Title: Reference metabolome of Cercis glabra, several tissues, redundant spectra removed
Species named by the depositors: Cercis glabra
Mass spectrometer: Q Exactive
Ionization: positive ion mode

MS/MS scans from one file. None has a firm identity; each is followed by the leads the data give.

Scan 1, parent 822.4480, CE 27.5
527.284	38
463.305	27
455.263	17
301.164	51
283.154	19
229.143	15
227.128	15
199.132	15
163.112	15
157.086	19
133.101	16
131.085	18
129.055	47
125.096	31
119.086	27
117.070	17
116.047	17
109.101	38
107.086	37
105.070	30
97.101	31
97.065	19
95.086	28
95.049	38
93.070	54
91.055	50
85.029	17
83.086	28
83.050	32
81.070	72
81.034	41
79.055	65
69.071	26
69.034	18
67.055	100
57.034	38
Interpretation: Low-mass fragments fit 157.086 C8H13O3+, 133.101 C10H13+, 131.085 C10H11+, 129.055 C6H9O3+, 125.096 C8H13O+, 119.086 C9H11+, 117.070 C9H9+, 109.101 C8H13+, 107.086 C8H11+, 105.070 C8H9+, 97.101 C7H13+, 97.065 C6H9O+, 95.086 C7H11+, 95.049 C6H7O+, 93.070 C7H9+, 91.055 C7H7+, 85.029 C4H5O2+, 83.086 C6H11+, 83.050 C5H7O+, 81.070 C6H9+, 81.034 C5H5O+, 79.055 C6H7+, 69.071 C5H9+, 69.034 C4H5O+, 67.055 C5H7+. Commonly read as 91.055 (benzyl or tropylium), though other structures fit. No formula scored well. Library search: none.

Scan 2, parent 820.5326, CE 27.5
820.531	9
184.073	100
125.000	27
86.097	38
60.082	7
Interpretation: Tentative composition C42H79NO12P+. Confidence 0.50.
Peak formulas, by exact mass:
60.082 C3H10N+
86.097 C5H12N+
125.000 C2H6O4P+
184.073 C5H15NO4P+
820.531 precursor

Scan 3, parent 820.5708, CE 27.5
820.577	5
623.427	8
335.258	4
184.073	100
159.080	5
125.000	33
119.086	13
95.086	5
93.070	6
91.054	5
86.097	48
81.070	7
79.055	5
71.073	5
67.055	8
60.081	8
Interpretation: Tentative composition C43H83NO11P+. Confidence 0.63.
Peak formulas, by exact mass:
60.081 C3H10N+
67.055 C5H7+
79.055 C6H7+
81.070 C6H9+
86.097 C5H12N+
91.054 C7H7+
93.070 C7H9+
95.086 C7H11+
119.086 C9H11+
125.000 C2H6O4P+
159.080 C11H11O+
184.073 C5H15NO4P+
335.258 C21H35O3+
623.427 C32H64O9P+
820.577 precursor

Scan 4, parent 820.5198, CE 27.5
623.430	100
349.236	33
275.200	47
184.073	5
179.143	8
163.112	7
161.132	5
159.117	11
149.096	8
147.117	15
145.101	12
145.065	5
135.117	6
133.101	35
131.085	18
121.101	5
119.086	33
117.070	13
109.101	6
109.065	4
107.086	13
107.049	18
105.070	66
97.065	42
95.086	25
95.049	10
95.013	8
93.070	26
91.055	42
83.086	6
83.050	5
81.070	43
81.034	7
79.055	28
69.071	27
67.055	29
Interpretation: Likely formula C45H70O12 ([M+NH4]+, ion C45H74NO12+). Confidence 0.87.
Ranked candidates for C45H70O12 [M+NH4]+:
arabidopside B, CCC=CCC1C(=O)C=CC1CCCCCCCC(=O)OCC(COC1OC(CO)C(O)C(O)C1O)OC(=O)CCCCCCCC1C=CC(=O)C1CC=CCC (0.49)
not listed (0.51)
Peak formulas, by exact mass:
67.055 C5H7+
69.071 C5H9+
79.055 C6H7+
81.034 C5H5O+
81.070 C6H9+
83.050 C5H7O+
83.086 C6H11+
91.055 C7H7+
93.070 C7H9+
95.013 C5H3O2+
95.049 C6H7O+
95.086 C7H11+
97.065 C6H9O+
105.070 C8H9+
107.049 C7H7O+
107.086 C8H11+
109.065 C7H9O+
109.101 C8H13+
117.070 C9H9+
119.086 C9H11+
121.101 C9H13+
131.085 C10H11+
133.101 C10H13+
135.117 C10H15+
145.065 C10H9O+
145.101 C11H13+
147.117 C11H15+
149.096 C10H13O+
159.117 C12H15+
161.132 C12H17+
163.112 C11H15O+
179.143 C12H19O+
275.200 C18H27O2+
349.236 C21H33O4+
623.430 C39H59O6+

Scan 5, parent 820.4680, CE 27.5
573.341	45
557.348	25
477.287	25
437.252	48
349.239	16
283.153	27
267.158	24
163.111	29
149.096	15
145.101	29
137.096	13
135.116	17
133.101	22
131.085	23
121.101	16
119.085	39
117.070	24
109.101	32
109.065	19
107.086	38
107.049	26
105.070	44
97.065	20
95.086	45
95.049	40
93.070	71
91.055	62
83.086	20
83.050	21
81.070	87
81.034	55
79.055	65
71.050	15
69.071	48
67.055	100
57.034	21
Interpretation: Low-mass fragments fit 145.101 C11H13+, 137.096 C9H13O+, 135.116 C10H15+, 133.101 C10H13+, 131.085 C10H11+, 121.101 C9H13+, 119.085 C9H11+, 117.070 C9H9+, 109.101 C8H13+, 109.065 C7H9O+, 107.086 C8H11+, 107.049 C7H7O+, 105.070 C8H9+, 97.065 C6H9O+, 95.086 C7H11+, 95.049 C6H7O+, 93.070 C7H9+, 91.055 C7H7+, 83.086 C6H11+, 83.050 C5H7O+, 81.070 C6H9+, 81.034 C5H5O+, 79.055 C6H7+, 71.050 C4H7O+, 69.071 C5H9+, 67.055 C5H7+, 57.034 C3H5O+. Commonly read as 91.055 (benzyl or tropylium), though other structures fit. No formula scored well. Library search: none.

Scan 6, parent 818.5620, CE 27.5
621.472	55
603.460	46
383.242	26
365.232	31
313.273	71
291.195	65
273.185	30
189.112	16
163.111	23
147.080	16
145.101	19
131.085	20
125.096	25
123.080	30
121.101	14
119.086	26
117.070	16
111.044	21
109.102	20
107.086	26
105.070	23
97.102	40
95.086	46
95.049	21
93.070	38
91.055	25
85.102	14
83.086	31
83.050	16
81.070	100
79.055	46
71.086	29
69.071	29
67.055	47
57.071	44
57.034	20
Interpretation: Low-mass fragments fit 145.101 C11H13+, 131.085 C10H11+, 125.096 C8H13O+, 121.101 C9H13+, 119.086 C9H11+, 117.070 C9H9+, 111.044 C6H7O2+, 109.102 C8H13+, 107.086 C8H11+, 105.070 C8H9+, 97.102 C7H13+, 95.086 C7H11+, 95.049 C6H7O+, 93.070 C7H9+, 91.055 C7H7+, 85.102 C6H13+, 83.086 C6H11+, 83.050 C5H7O+, 81.070 C6H9+, 79.055 C6H7+, 71.086 C5H11+, 69.071 C5H9+, 67.055 C5H7+, 57.034 C3H5O+. Commonly read as 91.055 (benzyl or tropylium), though other structures fit. No formula scored well. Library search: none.

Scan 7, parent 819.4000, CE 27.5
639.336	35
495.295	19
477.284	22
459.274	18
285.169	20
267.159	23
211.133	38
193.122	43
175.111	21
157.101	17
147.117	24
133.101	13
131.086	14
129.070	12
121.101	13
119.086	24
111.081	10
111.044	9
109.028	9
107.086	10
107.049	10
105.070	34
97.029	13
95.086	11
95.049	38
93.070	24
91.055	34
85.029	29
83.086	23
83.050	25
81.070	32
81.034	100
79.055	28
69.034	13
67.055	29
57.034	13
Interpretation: Likely formula C39H62O18 ([M+H]+, ion C39H63O18+). Confidence 0.80.
Peak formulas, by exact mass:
57.034 C3H5O+
67.055 C5H7+
69.034 C4H5O+
79.055 C6H7+
81.034 C5H5O+
81.070 C6H9+
83.050 C5H7O+
83.086 C6H11+
85.029 C4H5O2+
91.055 C7H7+
93.070 C7H9+
95.049 C6H7O+
95.086 C7H11+
97.029 C5H5O2+
105.070 C8H9+
107.049 C7H7O+
107.086 C8H11+
109.028 C6H5O2+
111.044 C6H7O2+
111.081 C7H11O+
119.086 C9H11+
121.101 C9H13+
129.070 C10H9+
131.086 C10H11+
133.101 C10H13+
147.117 C11H15+
157.101 C12H13+
175.111 C12H15O+
193.122 C12H17O2+
211.133 C12H19O3+
267.159 C15H23O4+
285.169 C15H25O5+
459.274 C27H39O6+
477.284 C27H41O7+
495.295 C27H43O8+
639.336 C33H51O12+

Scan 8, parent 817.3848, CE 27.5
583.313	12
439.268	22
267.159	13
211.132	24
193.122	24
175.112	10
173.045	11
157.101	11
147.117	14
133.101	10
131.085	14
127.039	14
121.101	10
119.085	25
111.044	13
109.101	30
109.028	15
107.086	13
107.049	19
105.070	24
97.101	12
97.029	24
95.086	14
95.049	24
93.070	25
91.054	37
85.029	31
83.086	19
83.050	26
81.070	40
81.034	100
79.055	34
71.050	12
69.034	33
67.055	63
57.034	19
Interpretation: Tentative composition C39H61O18+. Confidence 0.63.
Peak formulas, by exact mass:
57.034 C3H5O+
67.055 C5H7+
69.034 C4H5O+
71.050 C4H7O+
79.055 C6H7+
81.034 C5H5O+
81.070 C6H9+
83.050 C5H7O+
83.086 C6H11+
85.029 C4H5O2+
91.054 C7H7+
93.070 C7H9+
95.049 C6H7O+
95.086 C7H11+
97.029 C5H5O2+
97.101 C7H13+
105.070 C8H9+
107.049 C7H7O+
107.086 C8H11+
109.028 C6H5O2+
109.101 C8H13+
111.044 C6H7O2+
119.085 C9H11+
121.101 C9H13+
127.039 C6H7O3+
131.085 C10H11+
133.101 C10H13+
147.117 C11H15+
157.101 C12H13+
173.045 C7H9O5+
175.112 C12H15O+
193.122 C12H17O2+
211.132 C12H19O3+
267.159 C15H23O4+
439.268 C24H39O7+
583.313 C30H47O11+

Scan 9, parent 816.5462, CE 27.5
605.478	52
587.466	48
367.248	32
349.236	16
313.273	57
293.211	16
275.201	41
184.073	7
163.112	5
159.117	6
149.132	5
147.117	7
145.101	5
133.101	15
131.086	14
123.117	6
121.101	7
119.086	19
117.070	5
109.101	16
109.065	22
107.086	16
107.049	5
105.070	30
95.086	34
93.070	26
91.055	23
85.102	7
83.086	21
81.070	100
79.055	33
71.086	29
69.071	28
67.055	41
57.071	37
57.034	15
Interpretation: Low-mass fragments fit 159.117 C12H15+, 147.117 C11H15+, 145.101 C11H13+, 133.101 C10H13+, 131.086 C10H11+, 123.117 C9H15+, 121.101 C9H13+, 119.086 C9H11+, 109.101 C8H13+, 109.065 C7H9O+, 107.086 C8H11+, 105.070 C8H9+, 95.086 C7H11+, 93.070 C7H9+, 91.055 C7H7+, 85.102 C6H13+, 83.086 C6H11+, 81.070 C6H9+, 79.055 C6H7+, 71.086 C5H11+, 69.071 C5H9+, 57.034 C3H5O+. Commonly read as 91.055 (benzyl or tropylium), though other structures fit. No formula scored well. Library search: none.

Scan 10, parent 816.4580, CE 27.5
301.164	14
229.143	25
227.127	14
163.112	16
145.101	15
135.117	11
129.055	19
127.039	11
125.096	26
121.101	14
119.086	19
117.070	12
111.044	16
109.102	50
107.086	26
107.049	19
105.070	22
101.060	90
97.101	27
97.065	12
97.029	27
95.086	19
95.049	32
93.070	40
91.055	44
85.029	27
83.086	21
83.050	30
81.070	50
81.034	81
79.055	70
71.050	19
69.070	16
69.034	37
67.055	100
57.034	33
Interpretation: Low-mass fragments fit 163.112 C11H15O+, 145.101 C11H13+, 135.117 C10H15+, 129.055 C6H9O3+, 127.039 C6H7O3+, 125.096 C8H13O+, 121.101 C9H13+, 119.086 C9H11+, 117.070 C9H9+, 111.044 C6H7O2+, 109.102 C8H13+, 107.086 C8H11+, 107.049 C7H7O+, 105.070 C8H9+, 101.060 C5H9O2+, 97.101 C7H13+, 97.065 C6H9O+, 97.029 C5H5O2+, 95.086 C7H11+, 95.049 C6H7O+, 93.070 C7H9+, 91.055 C7H7+, 85.029 C4H5O2+, 83.086 C6H11+, 83.050 C5H7O+, 81.070 C6H9+, 81.034 C5H5O+, 79.055 C6H7+, 71.050 C4H7O+, 69.070 C5H9+, 69.034 C4H5O+, 67.055 C5H7+. Commonly read as 91.055 (benzyl or tropylium), though other structures fit. No formula scored well. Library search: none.

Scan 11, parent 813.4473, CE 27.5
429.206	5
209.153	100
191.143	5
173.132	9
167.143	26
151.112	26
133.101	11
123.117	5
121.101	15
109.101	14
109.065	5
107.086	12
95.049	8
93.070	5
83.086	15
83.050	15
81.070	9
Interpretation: Low-mass fragments fit 173.132 C13H17+, 133.101 C10H13+, 123.117 C9H15+, 121.101 C9H13+, 109.101 C8H13+, 109.065 C7H9O+, 107.086 C8H11+, 95.049 C6H7O+, 83.086 C6H11+, 83.050 C5H7O+, 81.070 C6H9+. No formula scored well. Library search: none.

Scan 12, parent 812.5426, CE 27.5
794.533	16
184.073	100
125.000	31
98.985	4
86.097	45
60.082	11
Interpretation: Likely formula C44H78NO10P ([M+H]+, ion C44H79NO10P+). Class: Glycerophospholipids. Confidence 0.72.
Peak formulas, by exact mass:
60.082 C3H10N+
86.097 C5H12N+
98.985 H4O4P+
125.000 C2H6O4P+
184.073 C5H15NO4P+
794.533 C44H77NO9P+ (loss of H2O)

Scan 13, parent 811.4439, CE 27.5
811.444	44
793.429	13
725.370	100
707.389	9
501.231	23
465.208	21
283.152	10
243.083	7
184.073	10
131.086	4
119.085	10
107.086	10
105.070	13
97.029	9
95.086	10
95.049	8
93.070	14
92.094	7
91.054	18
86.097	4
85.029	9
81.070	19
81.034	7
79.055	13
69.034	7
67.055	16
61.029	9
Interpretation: Low-mass fragments fit 119.085 C9H11+, 107.086 C8H11+, 105.070 C8H9+, 97.029 C5H5O2+, 95.086 C7H11+, 95.049 C6H7O+, 93.070 C7H9+, 91.054 C7H7+, 85.029 C4H5O2+, 81.070 C6H9+, 81.034 C5H5O+, 79.055 C6H7+, 69.034 C4H5O+, 67.055 C5H7+, 61.029 C2H5O2+. Commonly read as 91.054 (benzyl or tropylium), though other structures fit. No formula scored well. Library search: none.

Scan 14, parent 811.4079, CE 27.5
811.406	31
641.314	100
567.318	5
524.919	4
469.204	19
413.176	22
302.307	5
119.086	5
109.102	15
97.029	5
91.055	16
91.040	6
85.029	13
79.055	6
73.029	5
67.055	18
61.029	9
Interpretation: Low-mass fragments fit 109.102 C8H13+, 97.029 C5H5O2+, 91.055 C7H7+, 91.040 C3H7O3+, 85.029 C4H5O2+, 79.055 C6H7+, 67.055 C5H7+. Commonly read as 91.055 (benzyl or tropylium), though other structures fit. No formula scored well. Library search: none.

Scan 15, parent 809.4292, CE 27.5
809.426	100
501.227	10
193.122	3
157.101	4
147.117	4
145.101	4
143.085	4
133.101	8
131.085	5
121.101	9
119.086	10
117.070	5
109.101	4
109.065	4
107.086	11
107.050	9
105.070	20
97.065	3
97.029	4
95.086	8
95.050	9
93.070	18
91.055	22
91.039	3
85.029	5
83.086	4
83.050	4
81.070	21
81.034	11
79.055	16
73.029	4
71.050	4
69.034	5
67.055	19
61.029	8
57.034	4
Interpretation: Low-mass fragments fit 157.101 C12H13+, 147.117 C11H15+, 145.101 C11H13+, 143.085 C11H11+, 133.101 C10H13+, 131.085 C10H11+, 121.101 C9H13+, 119.086 C9H11+, 117.070 C9H9+, 109.101 C8H13+, 109.065 C7H9O+, 107.086 C8H11+, 107.050 C7H7O+, 105.070 C8H9+, 97.065 C6H9O+, 97.029 C5H5O2+, 95.086 C7H11+, 95.050 C6H7O+, 93.070 C7H9+, 91.055 C7H7+, 91.039 C3H7O3+, 85.029 C4H5O2+, 83.086 C6H11+, 83.050 C5H7O+, 81.070 C6H9+, 81.034 C5H5O+, 79.055 C6H7+, 73.029 C3H5O2+, 71.050 C4H7O+, 69.034 C4H5O+, 67.055 C5H7+, 61.029 C2H5O2+, 57.034 C3H5O+. Commonly read as 91.055 (benzyl or tropylium), though other structures fit. No formula scored well. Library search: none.

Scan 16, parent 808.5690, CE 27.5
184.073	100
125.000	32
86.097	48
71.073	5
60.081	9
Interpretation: [M+H]+ of C42H82NO11P; a weak lead is CCCCCCCCCCCCCCCC(=O)OCC(COP(=O)([O-])OCC[N+](C)(C)C)OC(=O)CCCCCCCC1OOC(CCCCCCCC)O1 or something close to it. Confidence 0.53.
Ranked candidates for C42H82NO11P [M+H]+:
CCCCCCCCCCCCCCCC(=O)OCC(COP(=O)([O-])OCC[N+](C)(C)C)OC(=O)CCCCCCCC1OOC(CCCCCCCC)O1 (0.33)
not listed (0.67)
Peak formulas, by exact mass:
60.081 C3H10N+
86.097 C5H12N+
125.000 C2H6O4P+
184.073 C5H15NO4P+
